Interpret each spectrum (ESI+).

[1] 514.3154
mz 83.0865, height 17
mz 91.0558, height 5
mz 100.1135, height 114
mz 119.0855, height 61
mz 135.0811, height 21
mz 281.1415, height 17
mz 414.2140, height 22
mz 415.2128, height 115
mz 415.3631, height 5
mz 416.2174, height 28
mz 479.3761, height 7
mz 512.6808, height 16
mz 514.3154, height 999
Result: Low-mass fragments fit 119.0855 C9H11+, 100.1135 C6H14N+, 83.0865 C6H11+. Eluted at 0.7 min.

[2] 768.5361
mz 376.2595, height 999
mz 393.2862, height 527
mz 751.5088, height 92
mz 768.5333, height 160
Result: Tentative composition C42H70N7O6+. This ion alone may not settle the call. (p = 0.61). Eluted at 0.7 min.
Peak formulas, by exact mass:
  376.2595: C21H34N3O3+
  393.2862: C21H37N4O3+
  751.5088: C42H67N6O6+ (NH3 lost)
  768.5333: precursor

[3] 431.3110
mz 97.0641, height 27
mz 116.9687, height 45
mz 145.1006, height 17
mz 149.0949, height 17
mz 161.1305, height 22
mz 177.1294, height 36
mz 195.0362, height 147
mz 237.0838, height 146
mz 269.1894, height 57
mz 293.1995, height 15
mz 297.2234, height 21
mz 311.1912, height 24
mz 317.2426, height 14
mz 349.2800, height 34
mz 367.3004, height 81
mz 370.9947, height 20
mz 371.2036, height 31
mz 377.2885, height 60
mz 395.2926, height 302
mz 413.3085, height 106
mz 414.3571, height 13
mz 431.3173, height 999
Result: [M+H]+ of C27H42O4; best candidate, uncertain: CC(CCCC(C)C1CCC2C3C(O)CC4=CC(=O)CCC4(C)C3CCC12C)C(=O)O. This scan alone may not settle the call. (p = 0.51). Eluted at 0.8 min.
Candidates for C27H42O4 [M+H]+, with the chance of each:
  CC(CCCC(C)C1CCC2C3C(O)CC4=CC(=O)CCC4(C)C3CCC12C)C(=O)O, p=51%
  CC(CCCC(C)C1(O)CCC2C3CCC4=CC(=O)CCC4(C)C3CCC21C)C(=O)O, p=3%
  not listed, p=46%
Peak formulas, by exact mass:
  97.0641: C6H9O+
  145.1006: C11H13+
  269.1894: C19H25O+ (C8H18O3 lost)
  297.2234: C21H29O+ (C6H14O3 lost)
  367.3004: C26H39O+ (CH2O2 + H2O lost)
  395.2926: C27H39O2+ (2 H2O lost)
  413.3085: C27H41O3+ (H2O lost)
  431.3173: precursor

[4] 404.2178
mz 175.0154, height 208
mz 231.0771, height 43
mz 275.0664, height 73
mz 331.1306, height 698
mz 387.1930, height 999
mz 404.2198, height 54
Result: Likely metal adduct ion. (p = 0.57). Eluted at 0.8 min.

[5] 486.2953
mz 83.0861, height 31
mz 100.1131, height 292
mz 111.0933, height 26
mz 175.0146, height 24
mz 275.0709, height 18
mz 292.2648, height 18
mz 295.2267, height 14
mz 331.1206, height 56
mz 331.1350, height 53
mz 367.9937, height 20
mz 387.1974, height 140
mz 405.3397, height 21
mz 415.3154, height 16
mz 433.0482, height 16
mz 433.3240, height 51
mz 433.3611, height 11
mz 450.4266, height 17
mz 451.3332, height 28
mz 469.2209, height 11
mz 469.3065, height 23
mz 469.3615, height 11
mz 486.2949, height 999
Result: Low-mass fragments fit 100.1131 C6H14N+, 83.0861 C6H11+. Eluted at 0.8 min.

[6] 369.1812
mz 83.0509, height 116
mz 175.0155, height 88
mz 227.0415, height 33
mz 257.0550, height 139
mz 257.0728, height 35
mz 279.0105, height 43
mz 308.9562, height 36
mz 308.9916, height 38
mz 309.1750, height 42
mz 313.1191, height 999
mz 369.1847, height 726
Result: Losses from the precursor: C4H8 to 313.1191. Ranked ion formulas (unconfirmed): C21H25N2O4+ (score 0.30, explains 48%). Eluted at 0.9 min.

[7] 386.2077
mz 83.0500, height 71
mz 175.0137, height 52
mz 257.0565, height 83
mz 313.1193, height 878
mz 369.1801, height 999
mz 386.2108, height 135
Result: Tentative composition C19H33NO5P+. Eluted at 0.9 min.

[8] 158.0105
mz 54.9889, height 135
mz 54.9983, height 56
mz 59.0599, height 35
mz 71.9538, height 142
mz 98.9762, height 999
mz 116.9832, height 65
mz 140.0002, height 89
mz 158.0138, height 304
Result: Likely inorganic or metal-containing ion. (p = 0.80). Eluted at 0.9 min.

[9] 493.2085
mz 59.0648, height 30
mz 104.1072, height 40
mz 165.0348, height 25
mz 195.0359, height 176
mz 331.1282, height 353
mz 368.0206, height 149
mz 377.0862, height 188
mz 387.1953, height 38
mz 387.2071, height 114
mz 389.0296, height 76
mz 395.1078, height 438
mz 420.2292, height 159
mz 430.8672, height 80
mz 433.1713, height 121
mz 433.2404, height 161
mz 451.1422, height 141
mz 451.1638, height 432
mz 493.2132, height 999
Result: Tentative composition C22H39O8P2+. This ion alone may not settle the call. Eluted at 0.9 min.

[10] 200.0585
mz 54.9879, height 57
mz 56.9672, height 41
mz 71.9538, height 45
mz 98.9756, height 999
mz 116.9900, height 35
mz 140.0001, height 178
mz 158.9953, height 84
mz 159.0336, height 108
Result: Reads as calcium adduct ion (CaC7H14NO3+). (p = 0.58). Eluted at 0.9 min.

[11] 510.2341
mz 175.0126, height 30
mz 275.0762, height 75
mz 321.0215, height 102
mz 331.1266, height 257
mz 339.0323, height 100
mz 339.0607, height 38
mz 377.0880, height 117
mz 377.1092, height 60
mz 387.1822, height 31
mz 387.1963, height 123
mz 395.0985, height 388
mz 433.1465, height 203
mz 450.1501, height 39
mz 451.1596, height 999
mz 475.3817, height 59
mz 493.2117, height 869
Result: C22H42NO8P2+; most likely C22H38O8P2 as [M+NH4]+. No structure assigned. Eluted at 0.9 min.

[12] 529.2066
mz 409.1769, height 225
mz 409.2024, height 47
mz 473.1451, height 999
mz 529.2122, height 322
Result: Losses from the precursor: C4H8 to 473.1451. Ranked ion formulas (unconfirmed): C32H30N2NaO4+ (score 0.31, explains 82%). Eluted at 0.9 min.

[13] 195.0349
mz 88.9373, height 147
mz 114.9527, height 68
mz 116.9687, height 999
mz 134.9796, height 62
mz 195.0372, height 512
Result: Likely inorganic or metal-containing ion. (p = 0.80). Eluted at 1.0 min.

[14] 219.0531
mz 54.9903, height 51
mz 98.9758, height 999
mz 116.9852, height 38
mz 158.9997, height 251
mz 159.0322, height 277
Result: Likely metal adduct ion. (p = 0.60). Eluted at 1.0 min.

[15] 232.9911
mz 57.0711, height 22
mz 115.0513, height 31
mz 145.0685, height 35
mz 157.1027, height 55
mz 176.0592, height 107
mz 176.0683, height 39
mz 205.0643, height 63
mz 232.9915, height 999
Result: Unknown. Eluted at 1.0 min.

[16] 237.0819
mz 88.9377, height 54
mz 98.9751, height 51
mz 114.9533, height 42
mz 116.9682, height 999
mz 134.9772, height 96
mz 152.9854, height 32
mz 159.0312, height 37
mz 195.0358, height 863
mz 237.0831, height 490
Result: Reads as calcium adduct ion (CaC8H21O3S+). (p = 0.93). Eluted at 1.0 min.

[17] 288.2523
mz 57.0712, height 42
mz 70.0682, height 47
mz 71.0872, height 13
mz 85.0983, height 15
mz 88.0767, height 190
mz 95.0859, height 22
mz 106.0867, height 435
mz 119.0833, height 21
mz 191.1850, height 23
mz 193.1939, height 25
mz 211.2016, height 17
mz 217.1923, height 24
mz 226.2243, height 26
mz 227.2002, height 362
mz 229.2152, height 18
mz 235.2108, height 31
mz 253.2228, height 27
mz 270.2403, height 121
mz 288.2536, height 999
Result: Ranked ion formulas (unconfirmed): C16H34NO3+ (score 0.93, explains 49%). Assuming C16H34NO3+: fragments: 229.2152 C14H29O2+, 227.2002 C14H27O2+, 106.0867 C4H12NO2+, 95.0859 C7H11+, 88.0767 C4H10NO+, 57.0712 C4H9+. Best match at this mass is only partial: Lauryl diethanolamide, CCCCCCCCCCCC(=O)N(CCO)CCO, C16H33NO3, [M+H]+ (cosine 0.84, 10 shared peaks). Eluted at 1.0 min.

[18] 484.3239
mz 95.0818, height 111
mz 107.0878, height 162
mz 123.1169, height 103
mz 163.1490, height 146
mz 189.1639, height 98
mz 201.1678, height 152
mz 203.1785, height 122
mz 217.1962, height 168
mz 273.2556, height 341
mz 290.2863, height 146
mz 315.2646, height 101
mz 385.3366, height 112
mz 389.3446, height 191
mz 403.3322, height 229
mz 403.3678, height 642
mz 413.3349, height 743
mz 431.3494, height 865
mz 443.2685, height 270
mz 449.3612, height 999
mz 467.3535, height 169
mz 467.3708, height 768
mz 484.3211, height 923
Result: Low-mass fragments fit 163.1490 C12H19+, 123.1169 C9H15+. Eluted at 1.0 min.

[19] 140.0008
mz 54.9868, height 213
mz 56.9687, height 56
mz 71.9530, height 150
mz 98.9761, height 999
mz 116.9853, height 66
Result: Likely inorganic or metal-containing ion. (p = 0.80). Eluted at 1.0 min.

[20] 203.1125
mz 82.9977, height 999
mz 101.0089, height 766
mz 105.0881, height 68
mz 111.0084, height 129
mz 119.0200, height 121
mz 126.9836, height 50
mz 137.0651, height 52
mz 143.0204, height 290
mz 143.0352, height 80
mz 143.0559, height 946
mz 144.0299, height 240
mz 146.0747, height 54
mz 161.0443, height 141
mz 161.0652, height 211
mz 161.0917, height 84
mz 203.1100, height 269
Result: Low-mass fragments fit 161.0917 C6H13N2O3+. Eluted at 1.0 min.

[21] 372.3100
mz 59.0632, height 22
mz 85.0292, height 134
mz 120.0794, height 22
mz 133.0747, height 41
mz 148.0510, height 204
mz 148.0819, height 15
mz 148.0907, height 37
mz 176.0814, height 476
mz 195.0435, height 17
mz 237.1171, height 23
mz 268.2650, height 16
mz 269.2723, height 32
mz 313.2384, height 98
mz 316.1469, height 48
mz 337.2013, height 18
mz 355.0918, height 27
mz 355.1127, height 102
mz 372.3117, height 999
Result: Tentative composition C21H42NO4+. Eluted at 1.0 min.

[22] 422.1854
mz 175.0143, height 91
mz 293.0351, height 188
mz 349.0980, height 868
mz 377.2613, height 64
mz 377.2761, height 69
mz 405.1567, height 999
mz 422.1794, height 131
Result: Unknown. Eluted at 1.0 min.

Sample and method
Source: Homo sapiens
Method: QTOF positive mode
Clinical group: treatment-resistant depression
Material: blood plasma
Treatment: electroconvulsive therapy
Time: baseline before first ECT
Study: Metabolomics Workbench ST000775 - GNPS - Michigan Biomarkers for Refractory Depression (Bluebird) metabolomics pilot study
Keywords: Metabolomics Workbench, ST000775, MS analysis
